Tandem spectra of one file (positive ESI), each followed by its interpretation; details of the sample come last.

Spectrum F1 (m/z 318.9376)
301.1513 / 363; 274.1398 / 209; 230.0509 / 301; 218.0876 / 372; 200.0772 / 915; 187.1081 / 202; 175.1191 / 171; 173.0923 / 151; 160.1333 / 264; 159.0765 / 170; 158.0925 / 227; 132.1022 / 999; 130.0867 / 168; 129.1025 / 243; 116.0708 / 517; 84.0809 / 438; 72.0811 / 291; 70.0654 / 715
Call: Fragments with one fitting formula: 116.0708 C5H10NO2+, 84.0809 C5H10N+, 72.0811 C4H10N+, 70.0654 C4H8N+. It comes off at 15 s.

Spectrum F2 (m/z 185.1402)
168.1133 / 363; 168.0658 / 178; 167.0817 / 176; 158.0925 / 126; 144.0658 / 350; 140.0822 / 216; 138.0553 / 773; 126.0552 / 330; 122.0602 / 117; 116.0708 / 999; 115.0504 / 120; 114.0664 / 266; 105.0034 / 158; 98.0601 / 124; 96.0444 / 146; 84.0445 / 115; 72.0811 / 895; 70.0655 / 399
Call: Ion formula probably C8H17N4O+. This ion alone may not settle the call. Much of the strong signal is not assigned to this ion. It comes off at 15 s.

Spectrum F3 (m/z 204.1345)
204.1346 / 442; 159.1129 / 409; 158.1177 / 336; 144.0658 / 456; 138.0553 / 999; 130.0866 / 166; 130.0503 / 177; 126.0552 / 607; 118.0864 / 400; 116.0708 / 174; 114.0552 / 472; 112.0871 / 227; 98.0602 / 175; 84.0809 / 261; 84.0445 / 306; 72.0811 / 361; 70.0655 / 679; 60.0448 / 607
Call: Ion C8H18N3O3+, likely [M+H]+ of C8H17N3O3; structure open. It comes off at 21 s.
Peaks: 60.0448: C2H6NO+ (loss of C6H12N2O2); 70.0655: C4H8N+ (loss of C4H10N2O3); 72.0811: C4H10N+ (loss of C4H8N2O3); 84.0445: C4H6NO+ (loss of C4H12N2O2); 84.0809: C5H10N+ (loss of C3H8N2O3); 98.0602: C5H8NO+ (loss of C3H10N2O2); 112.0871: C5H10N3+ (loss of C3H8O3); 114.0552: C5H8NO2+ (loss of C3H10N2O); 116.0708: C5H10NO2+ (loss of C3H8N2O); 118.0864: C5H12NO2+ (loss of C3H6N2O); 126.0552: C6H8NO2+ (loss of C2H10N2O); 130.0503: C5H8NO3+ (loss of C3H10N2); 130.0866: C6H12NO2+ (loss of C2H6N2O); 144.0658: C6H10NO3+ (loss of C2H8N2); 159.1129: C7H15N2O2+ (loss of CH3NO); 204.1346: C8H18N3O3+ (precursor)

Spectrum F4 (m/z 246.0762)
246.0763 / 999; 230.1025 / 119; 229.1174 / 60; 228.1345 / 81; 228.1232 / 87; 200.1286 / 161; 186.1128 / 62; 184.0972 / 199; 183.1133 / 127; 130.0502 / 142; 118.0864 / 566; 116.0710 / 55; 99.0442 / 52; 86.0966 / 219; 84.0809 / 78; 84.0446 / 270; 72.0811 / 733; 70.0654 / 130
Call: Formula candidates: C13H12NO4+, score 0.54. If right, neutral C13H11NO4, [M+H]+. Under C13H12NO4+: main product ions: 130.0502 C5H8NO3+, 99.0442 C5H7O2+, 84.0446 C4H6NO+. It comes off at 29 s.

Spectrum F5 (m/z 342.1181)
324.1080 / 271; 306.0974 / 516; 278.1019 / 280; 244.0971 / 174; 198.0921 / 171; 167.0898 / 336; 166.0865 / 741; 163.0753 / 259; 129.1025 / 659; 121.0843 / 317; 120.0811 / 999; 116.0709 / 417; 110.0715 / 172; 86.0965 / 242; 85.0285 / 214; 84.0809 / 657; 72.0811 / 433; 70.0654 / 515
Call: Ion C15H20NO8+, likely [M+H]+ of C15H19NO8; structure open. This scan alone may not settle the call. It comes off at 32 s.
Peaks: 70.0654: C4H8N+; 72.0811: C4H10N+; 84.0809: C5H10N+; 85.0285: C4H5O2+; 86.0965: C5H12N+; 116.0709: C5H10NO2+; 120.0811: C8H10N+; 163.0753: C10H11O2+ (loss of C5H9NO6); 166.0865: C9H12NO2+ (loss of C6H8O6); 198.0921: C13H12NO+ (loss of C2H8O7); 244.0971: C14H14NO3+ (loss of CH6O5); 278.1019: C14H16NO5+ (loss of CH2O2 + H2O); 306.0974: C15H16NO6+ (loss of 2 H2O); 324.1080: C15H18NO7+ (loss of H2O)
Possible structures for C15H19NO8 [M+H]+ (probability): O=C(O)C(Cc1ccccc1)NC(=O)C1OC(O)C(O)C(O)C1O (in silico) 0.12; O=CC(O)C(O)C(O)C(O)C(=O)NC(Cc1ccccc1)C(=O)O (in silico) 0.03; other 0.85

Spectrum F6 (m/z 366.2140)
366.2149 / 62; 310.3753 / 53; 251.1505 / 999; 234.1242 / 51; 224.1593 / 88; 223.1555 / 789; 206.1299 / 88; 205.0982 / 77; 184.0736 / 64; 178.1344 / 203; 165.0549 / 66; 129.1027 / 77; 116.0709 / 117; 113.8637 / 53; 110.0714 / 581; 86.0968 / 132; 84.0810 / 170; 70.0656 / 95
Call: Tentatively CC(C)CC(NC(=O)C(N)Cc1cnc[nH]1)C(=O)N1CCCC1C(=O)O or a related isomer (C17H27N5O4, [M+H]+). It comes off at 40 s.
Peaks: 70.0656: C4H8N+; 84.0810: C5H10N+; 86.0968: C5H12N+; 110.0714: C5H8N3+; 116.0709: C5H10NO2+; 129.1027: C6H13N2O+; 165.0549: C9H9O3+; 178.1344: C10H16N3+ (loss of C7H12N2O4); 205.0982: C11H13N2O2+ (loss of C6H15N3O2); 206.1299: C11H16N3O+ (loss of C6H12N2O3); 223.1555: C11H19N4O+ (loss of C6H9NO3); 234.1242: C12H16N3O2+ (loss of C5H12N2O2); 251.1505: C12H19N4O2+ (loss of C5H9NO2); 366.2149: C17H28N5O4+ (precursor)
Possible structures for C17H27N5O4 [M+H]+ (probability): CC(C)CC(NC(=O)C(N)Cc1cnc[nH]1)C(=O)N1CCCC1C(=O)O 0.11; CCC(C)C(NC(=O)C(N)Cc1cnc[nH]1)C(=O)N1CCCC1C(=O)O 0.04; CC(C)CC(N)C(=O)NC(Cc1cnc[nH]1)C(=O)N1CCCC1C(=O)O 0.04; other 0.81

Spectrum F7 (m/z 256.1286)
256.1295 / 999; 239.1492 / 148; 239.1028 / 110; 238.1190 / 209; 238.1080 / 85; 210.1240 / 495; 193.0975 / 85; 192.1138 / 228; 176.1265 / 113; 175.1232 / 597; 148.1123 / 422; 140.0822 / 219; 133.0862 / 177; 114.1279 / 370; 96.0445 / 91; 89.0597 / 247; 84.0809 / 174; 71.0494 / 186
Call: Ion C11H18N3O4+, likely [M+H]+ of C11H17N3O4; structure open. This scan alone may not settle the call. It comes off at 54 s.
Peaks: 71.0494: C4H7O+ (loss of C7H11N3O3); 84.0809: C5H10N+ (loss of C6H8N2O4); 89.0597: C4H9O2+ (loss of C7H9N3O2); 96.0445: C5H6NO+ (loss of C6H12N2O3); 114.1279: C7H16N+ (loss of C4H2N2O4); 133.0862: C6H13O3+ (loss of C5H5N3O); 140.0822: C6H10N3O+ (loss of C5H8O3); 148.1123: C10H14N+ (loss of CH4N2O4); 192.1138: C10H14N3O+ (loss of CH2O2 + H2O); 193.0975: C10H13N2O2+ (loss of CH5NO2); 210.1240: C10H16N3O2+ (loss of CH2O2); 238.1190: C11H16N3O3+ (loss of H2O); 239.1028: C11H15N2O4+ (loss of NH3); 256.1295: C11H18N3O4+ (precursor)

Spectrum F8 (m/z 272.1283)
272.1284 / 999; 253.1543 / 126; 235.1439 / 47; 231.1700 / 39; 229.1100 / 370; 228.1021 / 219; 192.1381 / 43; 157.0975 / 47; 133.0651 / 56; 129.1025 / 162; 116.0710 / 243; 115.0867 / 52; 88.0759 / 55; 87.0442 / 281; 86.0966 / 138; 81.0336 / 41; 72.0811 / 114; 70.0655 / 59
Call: Ion C16H18NO3+, likely [M+H]+ of C16H17NO3; structure open. It comes off at 55 s.
Peaks: 70.0655: C4H8N+; 72.0811: C4H10N+; 81.0336: C5H5O+ (loss of C11H13NO2); 86.0966: C5H12N+ (loss of C11H6O3); 87.0442: C4H7O2+ (loss of C12H11NO); 88.0759: C4H10NO+ (loss of C12H8O2); 116.0710: C5H10NO2+ (loss of C11H8O); 133.0651: C9H9O+ (loss of C7H9NO2); 228.1021: C14H14NO2+ (loss of C2H4O); 229.1100: C14H15NO2+•; 272.1284: C16H18NO3+ (precursor)

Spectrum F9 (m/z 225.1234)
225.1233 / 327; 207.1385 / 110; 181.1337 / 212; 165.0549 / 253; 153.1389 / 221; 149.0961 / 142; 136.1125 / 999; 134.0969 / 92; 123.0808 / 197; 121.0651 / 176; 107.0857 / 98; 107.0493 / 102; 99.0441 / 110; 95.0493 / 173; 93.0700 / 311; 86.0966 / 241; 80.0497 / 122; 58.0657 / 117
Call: Ion C11H17N2O3+, likely [M+H]+ of C11H16N2O3; structure open. This scan alone may not settle the call. It comes off at 136 s.
Peaks: 58.0657: C3H8N+ (loss of C8H9NO3); 80.0497: C5H6N+ (loss of C6H11NO3); 86.0966: C5H12N+ (loss of C6H5NO3); 93.0700: C7H9+ (loss of C4H8N2O3); 95.0493: C6H7O+ (loss of C5H10N2O2); 99.0441: C5H7O2+ (loss of C6H10N2O); 107.0493: C7H7O+ (loss of C4H10N2O2); 107.0857: C8H11+ (loss of C3H6N2O3); 121.0651: C8H9O+ (loss of C3H8N2O2); 123.0808: C8H11O+ (loss of C3H6N2O2); 134.0969: C9H12N+ (loss of C2H5NO3); 136.1125: C9H14N+ (loss of C2H3NO3); 149.0961: C10H13O+ (loss of CH4N2O2); 153.1389: C9H17N2+ (loss of C2O3); 165.0549: C9H9O3+ (loss of C2H8N2); 181.1337: C10H17N2O+ (loss of CO2); 225.1233: C11H17N2O3+ (precursor)
Possible structures for C11H16N2O3 [M+H]+ (probability): NCCNC(Cc1ccc(O)cc1)C(=O)O (in silico) 0.07; Cc1nc2n(c(=O)c1CCO)CCCC2O 0.03; other 0.90

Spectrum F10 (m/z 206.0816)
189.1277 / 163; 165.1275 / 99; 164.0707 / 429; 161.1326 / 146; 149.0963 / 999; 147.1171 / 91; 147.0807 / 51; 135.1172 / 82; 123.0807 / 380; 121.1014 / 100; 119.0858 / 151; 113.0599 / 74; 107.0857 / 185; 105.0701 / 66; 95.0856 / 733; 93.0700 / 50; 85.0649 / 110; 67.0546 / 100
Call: Ion formula probably C11H12NO3+. It comes off at 143 s.

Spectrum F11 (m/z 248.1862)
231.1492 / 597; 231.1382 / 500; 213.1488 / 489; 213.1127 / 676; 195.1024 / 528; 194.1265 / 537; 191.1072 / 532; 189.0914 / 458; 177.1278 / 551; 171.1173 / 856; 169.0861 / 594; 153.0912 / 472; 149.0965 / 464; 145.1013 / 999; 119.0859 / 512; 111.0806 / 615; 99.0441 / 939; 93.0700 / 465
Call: Ion formula probably C12H26NO4+. It comes off at 153 s.
Peaks: 93.0700: C7H9+ (loss of C5H17NO4); 99.0441: C5H7O2+ (loss of C7H19NO2); 111.0806: C7H11O+ (loss of C5H15NO3); 119.0859: C9H11+ (loss of C3H15NO4); 145.1013: C11H13+ (loss of CH13NO4); 149.0965: C10H13O+ (loss of C2H13NO3); 153.0912: C9H13O2+ (loss of C3H13NO2); 177.1278: C12H17O+ (loss of H9NO3); 213.1488: C12H21O3+ (loss of H2O + NH3)

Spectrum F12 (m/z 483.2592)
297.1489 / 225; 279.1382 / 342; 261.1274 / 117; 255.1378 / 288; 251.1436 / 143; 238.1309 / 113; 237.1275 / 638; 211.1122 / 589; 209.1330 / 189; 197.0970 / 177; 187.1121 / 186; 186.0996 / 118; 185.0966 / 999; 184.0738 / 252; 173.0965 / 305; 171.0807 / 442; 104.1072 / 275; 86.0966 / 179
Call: Fragments with one fitting formula: 104.1072 C5H14NO+, 86.0966 C5H12N+. It comes off at 168 s.

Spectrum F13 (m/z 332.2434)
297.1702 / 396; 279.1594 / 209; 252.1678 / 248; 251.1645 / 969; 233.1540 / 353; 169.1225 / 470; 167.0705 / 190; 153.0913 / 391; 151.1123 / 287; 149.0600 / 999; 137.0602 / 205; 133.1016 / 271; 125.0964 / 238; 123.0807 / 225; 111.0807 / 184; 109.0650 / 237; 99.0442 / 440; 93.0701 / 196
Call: Formula candidates: C17H34NO5+, score 0.54. Under C17H34NO5+: fragments: 251.1645 C15H23O3+, 233.1540 C15H21O2+, 169.1225 C10H17O2+, 167.0705 C9H11O3+, 153.0913 C9H13O2+, 151.1123 C10H15O+, 149.0600 C9H9O2+, 137.0602 C8H9O2+, 133.1016 C10H13+, 125.0964 C8H13O+, 123.0807 C8H11O+, 111.0807 C7H11O+, 109.0650 C7H9O+, 99.0442 C5H7O2+, 93.0701 C7H9+. It comes off at 178 s.

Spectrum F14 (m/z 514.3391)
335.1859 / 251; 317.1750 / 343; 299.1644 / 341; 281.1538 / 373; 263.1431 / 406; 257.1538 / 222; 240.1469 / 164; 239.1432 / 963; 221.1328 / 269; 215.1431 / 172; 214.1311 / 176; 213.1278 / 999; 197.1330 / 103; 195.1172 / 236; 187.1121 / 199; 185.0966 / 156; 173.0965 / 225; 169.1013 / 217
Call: Fragments with one fitting formula: 169.1013 C13H13+. It comes off at 194 s.

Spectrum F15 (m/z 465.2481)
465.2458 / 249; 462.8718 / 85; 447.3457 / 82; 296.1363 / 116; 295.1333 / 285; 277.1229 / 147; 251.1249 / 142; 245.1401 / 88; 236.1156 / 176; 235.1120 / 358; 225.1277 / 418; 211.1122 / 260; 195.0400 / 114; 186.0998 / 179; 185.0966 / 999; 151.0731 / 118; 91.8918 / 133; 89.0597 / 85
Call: Ion formula probably C25H37O8+. This scan alone may not settle the call. It comes off at 207 s.
Peaks: 89.0597: C4H9O2+; 185.0966: C13H13O+; 211.1122: C15H15O+; 225.1277: C16H17O+; 235.1120: C17H15O+; 465.2458: C25H37O8+ (precursor)

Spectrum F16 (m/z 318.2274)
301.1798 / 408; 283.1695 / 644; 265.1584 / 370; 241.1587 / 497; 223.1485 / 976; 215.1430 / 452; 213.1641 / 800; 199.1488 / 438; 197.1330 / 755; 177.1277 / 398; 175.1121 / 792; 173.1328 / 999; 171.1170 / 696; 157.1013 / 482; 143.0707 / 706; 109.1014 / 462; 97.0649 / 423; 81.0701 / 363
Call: Ion formula probably C16H32NO5+. The call may need more than this one scan. It comes off at 207 s.
Peaks: 81.0701: C6H9+; 97.0649: C6H9O+; 109.1014: C8H13+; 143.0707: C7H11O3+ (loss of C9H21NO2); 157.1013: C12H13+ (loss of C4H19NO5); 171.1170: C13H15+ (loss of C3H17NO5); 173.1328: C13H17+ (loss of C3H15NO5); 199.1488: C15H19+ (loss of CH13NO5); 215.1430: C15H19O+ (loss of CH13NO4)

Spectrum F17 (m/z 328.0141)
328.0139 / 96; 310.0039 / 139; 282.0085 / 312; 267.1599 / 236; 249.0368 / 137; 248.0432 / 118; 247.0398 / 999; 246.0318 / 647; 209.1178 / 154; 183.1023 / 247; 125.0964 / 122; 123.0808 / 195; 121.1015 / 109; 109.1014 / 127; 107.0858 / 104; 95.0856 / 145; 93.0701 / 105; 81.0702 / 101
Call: Ion C14H12Cl2NO4+, likely [M+H]+ of C14H11Cl2NO4; structure open. It comes off at 216 s.
Peaks: 81.0702: C6H9+; 93.0701: C7H9+; 107.0858: C8H11+; 123.0808: C8H11O+; 246.0318: C13H9ClNO2+ (loss of CH3ClO2); 247.0398: C13H10ClNO2+•; 282.0085: C13H10Cl2NO2+ (loss of CH2O2); 310.0039: C14H10Cl2NO3+ (loss of H2O); 328.0139: C14H12Cl2NO4+ (precursor)
Possible structures for C14H11Cl2NO4 [M+H]+ (probability): 4',5-dihydroxydiclofenac, O=C(O)Cc1cc(O)ccc1Nc1c(Cl)cc(O)cc1Cl 0.46; O=C(O)Cc1c(O)cccc1Nc1c(Cl)ccc(O)c1Cl (in silico) 0.04; O=C(O)Cc1cc(O)ccc1Nc1c(Cl)ccc(O)c1Cl (in silico) 0.04; other 0.46

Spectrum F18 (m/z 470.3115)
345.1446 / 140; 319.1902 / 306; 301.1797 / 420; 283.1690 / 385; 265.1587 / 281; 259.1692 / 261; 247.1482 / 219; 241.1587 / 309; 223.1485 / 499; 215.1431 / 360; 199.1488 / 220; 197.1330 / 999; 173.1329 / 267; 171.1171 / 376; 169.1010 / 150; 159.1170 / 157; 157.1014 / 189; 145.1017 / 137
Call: Ion C25H44NO7+, likely [M+NH4]+ of C25H40O7; structure open. It comes off at 221 s.
Peaks: 145.1017: C11H13+; 157.1014: C12H13+; 159.1170: C12H15+; 169.1010: C13H13+; 171.1171: C13H15+; 173.1329: C13H17+; 197.1330: C15H17+; 199.1488: C15H19+; 215.1431: C15H19O+; 223.1485: C17H19+; 241.1587: C17H21O+; 247.1482: C19H19+
Possible structures for C25H40O7 [M+NH4]+ (probability): CCC(C)(C)C(=O)OC1CC(CO)C=C2C=CC(C)C(CCC(O)CC(O)CC(=O)O)C21 0.20; CCC(C)(C)C(=O)OC1CC(C)C(O)C2=CC(O)C(C)C(CCC3CC(O)CC(=O)O3)C21 0.17; CCC(C)(C)C(=O)OC1CC(C)C(O)C2C=C(O)C(C)C(CCC3CC(O)CC(=O)O3)C12 0.05; CCC(C)C(=O)OC1CC(CO)C=C2C=CC(C)C(CCC(O)CC(O)CC(=O)OC)C21 0.04; other 0.54

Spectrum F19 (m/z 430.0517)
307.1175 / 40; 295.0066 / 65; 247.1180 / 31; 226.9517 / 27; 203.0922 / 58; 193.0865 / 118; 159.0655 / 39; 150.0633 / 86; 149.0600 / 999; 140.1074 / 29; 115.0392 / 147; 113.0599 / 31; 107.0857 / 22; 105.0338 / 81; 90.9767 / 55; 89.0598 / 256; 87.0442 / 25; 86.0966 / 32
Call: Fragments with one fitting formula: 115.0392 C5H7O3+, 89.0598 C4H9O2+. It comes off at 239 s.

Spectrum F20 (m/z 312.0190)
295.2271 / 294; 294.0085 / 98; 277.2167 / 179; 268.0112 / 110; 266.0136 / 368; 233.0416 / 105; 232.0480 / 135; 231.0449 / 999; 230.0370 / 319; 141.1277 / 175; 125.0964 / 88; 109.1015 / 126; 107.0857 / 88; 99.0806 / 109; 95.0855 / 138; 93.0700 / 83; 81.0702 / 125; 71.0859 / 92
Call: [M+H]+ of C14H11Cl2NO3; best candidate, uncertain: 4`-Hydroxy Diclofenac, O=C(O)Cc1ccccc1Nc1c(Cl)cc(O)cc1Cl. Class: Benzene and substituted derivatives. It comes off at 255 s.
Peaks: 81.0702: C6H9+; 93.0700: C7H9+; 107.0857: C8H11+; 230.0370: C13H9ClNO+ (loss of CH3ClO2); 231.0449: C13H10ClNO+•; 266.0136: C13H10Cl2NO+ (loss of CH2O2); 294.0085: C14H10Cl2NO2+ (loss of H2O)
Possible structures for C14H11Cl2NO3 [M+H]+ (probability): 4`-Hydroxy Diclofenac, O=C(O)Cc1ccccc1Nc1c(Cl)cc(O)cc1Cl 0.68; 5-Hydroxy Diclofenac, O=C(O)Cc1cc(O)ccc1Nc1c(Cl)cccc1Cl 0.09; 3'-hydroxydiclofenac, O=C(O)Cc1ccccc1Nc1c(Cl)ccc(O)c1Cl 0.07; other 0.16

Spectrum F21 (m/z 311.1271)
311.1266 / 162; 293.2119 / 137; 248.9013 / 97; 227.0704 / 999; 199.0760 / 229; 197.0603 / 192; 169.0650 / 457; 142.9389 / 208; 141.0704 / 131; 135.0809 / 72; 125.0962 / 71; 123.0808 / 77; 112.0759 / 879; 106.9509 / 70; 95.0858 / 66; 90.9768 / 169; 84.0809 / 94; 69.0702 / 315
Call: Fragments with one fitting formula: 141.0704 C11H9+, 135.0809 C9H11O+, 125.0962 C8H13O+, 123.0808 C8H11O+, 112.0759 C6H10NO+, 95.0858 C7H11+, 84.0809 C5H10N+, 69.0702 C5H9+. Formula candidates: C14H20ClN4O2+, score 0.20. It comes off at 306 s.

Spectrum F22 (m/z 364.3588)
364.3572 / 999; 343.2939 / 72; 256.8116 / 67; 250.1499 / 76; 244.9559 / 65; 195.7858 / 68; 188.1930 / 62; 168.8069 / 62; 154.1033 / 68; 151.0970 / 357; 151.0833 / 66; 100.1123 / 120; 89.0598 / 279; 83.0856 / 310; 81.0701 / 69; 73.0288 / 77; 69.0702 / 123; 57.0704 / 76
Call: Composition C24H46NO+; not identified further. This scan alone may not settle the call. It comes off at 450 s.

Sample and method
Sample origin: Homo sapiens
Acquired on: Q Exactive
Study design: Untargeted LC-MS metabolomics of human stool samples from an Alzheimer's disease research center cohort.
Material: stool
Study: U19 Stanford ADRC Samples
MassIVE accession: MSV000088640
